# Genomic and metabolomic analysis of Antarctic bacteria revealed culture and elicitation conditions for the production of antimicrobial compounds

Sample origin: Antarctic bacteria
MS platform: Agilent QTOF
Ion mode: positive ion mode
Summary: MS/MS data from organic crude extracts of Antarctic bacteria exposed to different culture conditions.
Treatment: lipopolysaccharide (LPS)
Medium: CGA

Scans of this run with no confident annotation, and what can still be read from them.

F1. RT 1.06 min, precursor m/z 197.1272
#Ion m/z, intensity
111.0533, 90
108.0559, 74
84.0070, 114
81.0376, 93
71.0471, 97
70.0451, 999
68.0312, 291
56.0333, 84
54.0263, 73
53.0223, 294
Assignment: Tentative composition C10H17N2O2+. A better scan would help confirm this. Some main peaks are unassigned, so the spectrum may be mixed.

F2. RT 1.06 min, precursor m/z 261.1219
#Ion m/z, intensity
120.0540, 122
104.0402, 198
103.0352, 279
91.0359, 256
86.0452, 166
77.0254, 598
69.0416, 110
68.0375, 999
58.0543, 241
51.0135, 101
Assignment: Composition C14H17N2O3+; not identified further. A better scan would help confirm this.

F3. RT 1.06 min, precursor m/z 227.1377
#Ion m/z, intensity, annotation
198.1828, 70, 
90.0173, 201, C2H4NO3+ (C9H15N lost)
86.0450, 143, 
80.0383, 75, 
72.0306, 96, 
71.0533, 129, 
68.0369, 999, 
58.0537, 427, 
56.9525, 216, 
55.0092, 212, 
Assignment: Ion C11H19N2O3+, likely [M+H]+ of C11H18N2O3; structure open. A better scan would help confirm this.
Candidates for C11H18N2O3 [M+H]+, with the chance of each: CC(C)CC1NC(=O)C2C(O)CCN2C1=O 0.09; cyclo(L-Leu-L-4-Hyp), CC(C)CC1NC(=O)C2CC(O)CN2C1=O 0.08; CCC(C)C1NC(=O)C2C(O)CCN2C1=O 0.06; CCC(C)C1NC(=O)C2CC(O)CN2C1=O 0.03; other 0.74
